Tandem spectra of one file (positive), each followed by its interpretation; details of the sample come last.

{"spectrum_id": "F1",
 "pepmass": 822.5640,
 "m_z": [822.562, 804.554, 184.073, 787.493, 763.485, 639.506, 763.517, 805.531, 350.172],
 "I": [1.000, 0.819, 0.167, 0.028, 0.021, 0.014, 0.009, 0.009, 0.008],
 "ann": ["C46H81NO9P+ precursor", "C46H79NO8P+ (loss of H2O)", "C5H15NO4P+", "", "", "", "", "", ""]}
Call: Ion C46H81NO9P+, likely [M+H]+ of C46H80NO9P; structure open. Likely class: Glycerophospholipids. tR 275 s.

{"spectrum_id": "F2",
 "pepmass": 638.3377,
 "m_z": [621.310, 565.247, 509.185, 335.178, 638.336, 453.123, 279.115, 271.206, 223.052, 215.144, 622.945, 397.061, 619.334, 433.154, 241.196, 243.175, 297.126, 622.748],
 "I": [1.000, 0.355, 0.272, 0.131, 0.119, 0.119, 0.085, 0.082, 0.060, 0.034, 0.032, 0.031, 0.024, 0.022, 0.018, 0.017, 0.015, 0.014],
 "ann": ["C33H51O7P2+ (loss of NH3)", "C29H43O7P2+ (loss of C4H11N)", "C25H35O7P2+ (loss of C8H19N)", "", "C33H54NO7P2+ precursor", "C21H27O7P2+ (loss of C12H27N)", "", "C19H27O+", "C11H12O3P+", "", "", "", "", "", "", "", "", ""]}
Call: Best ion formula, uncertain: C33H54NO7P2+. tR 289 s.
Structure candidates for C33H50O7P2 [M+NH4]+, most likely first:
- CC(C)(C)c1ccc(OP2OCC3(CO2)COP(=O)(Oc2ccc(C(C)(C)C)cc2C(C)(C)C)OC3)c(C(C)(C)C)c1: 0.39
- other: 0.61

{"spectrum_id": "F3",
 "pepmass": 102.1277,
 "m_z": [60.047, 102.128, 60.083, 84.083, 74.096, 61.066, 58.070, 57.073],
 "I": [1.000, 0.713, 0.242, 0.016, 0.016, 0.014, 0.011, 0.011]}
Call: Best ion formula, uncertain: C6H16N+. tR 294 s.

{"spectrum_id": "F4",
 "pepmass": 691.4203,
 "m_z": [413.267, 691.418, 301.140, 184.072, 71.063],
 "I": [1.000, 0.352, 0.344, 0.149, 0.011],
 "ann": ["", "C40H60NaO8+ precursor", "C16H22NaO4+", "C9H12O4+•", ""]}
Call: Ion C40H60NaO8+, likely [M+Na]+ of C40H60O8; structure open. tR 296 s.

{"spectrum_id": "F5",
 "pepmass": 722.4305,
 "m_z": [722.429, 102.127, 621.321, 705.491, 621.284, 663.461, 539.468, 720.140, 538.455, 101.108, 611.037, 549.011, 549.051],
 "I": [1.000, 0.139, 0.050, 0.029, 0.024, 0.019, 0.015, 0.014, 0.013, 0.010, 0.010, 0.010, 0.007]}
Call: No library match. No formula scored well. Low-mass fragments fit 102.127 C6H16N+, 101.108 C5H13N2+. tR 299 s.

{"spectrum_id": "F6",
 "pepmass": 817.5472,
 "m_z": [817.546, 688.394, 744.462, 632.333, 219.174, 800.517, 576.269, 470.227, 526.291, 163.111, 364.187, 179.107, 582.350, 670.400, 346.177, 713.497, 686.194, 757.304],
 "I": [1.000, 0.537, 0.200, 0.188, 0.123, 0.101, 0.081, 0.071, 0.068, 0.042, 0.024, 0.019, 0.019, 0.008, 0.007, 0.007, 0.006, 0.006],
 "ann": ["C48H73N4O7+ precursor", "C40H54N3O7+ (loss of C8H19N)", "C44H62N3O7+ (loss of C4H11N)", "C36H46N3O7+ (loss of C12H27N)", "C15H23O+", "C48H70N3O7+ (loss of NH3)", "C32H38N3O7+", "C25H32N3O6+", "", "C11H15O+", "C18H26N3O5+", "", "", "", "", "", "", ""]}
Call: Best ion formula, uncertain: C48H73N4O7+. This scan alone may not settle the call. tR 306 s.

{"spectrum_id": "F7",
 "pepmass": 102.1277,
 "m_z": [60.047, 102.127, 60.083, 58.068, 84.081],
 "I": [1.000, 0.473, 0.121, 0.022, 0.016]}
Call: Best ion formula, uncertain: C6H16N+. tR 312 s.

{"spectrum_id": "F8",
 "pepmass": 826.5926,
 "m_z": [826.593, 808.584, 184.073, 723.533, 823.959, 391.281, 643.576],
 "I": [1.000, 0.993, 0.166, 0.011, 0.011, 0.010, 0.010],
 "ann": ["C46H85NO9P+ precursor", "C46H83NO8P+ (loss of H2O)", "C5H15NO4P+", "", "", "", ""]}
Call: A weak lead: PC 38:4;O, C46H84NO9P, [M+H]+. This scan alone may not settle the call. tR 324 s.

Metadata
Run details: run type: pooled QC; method: positive mode QTOF
Title: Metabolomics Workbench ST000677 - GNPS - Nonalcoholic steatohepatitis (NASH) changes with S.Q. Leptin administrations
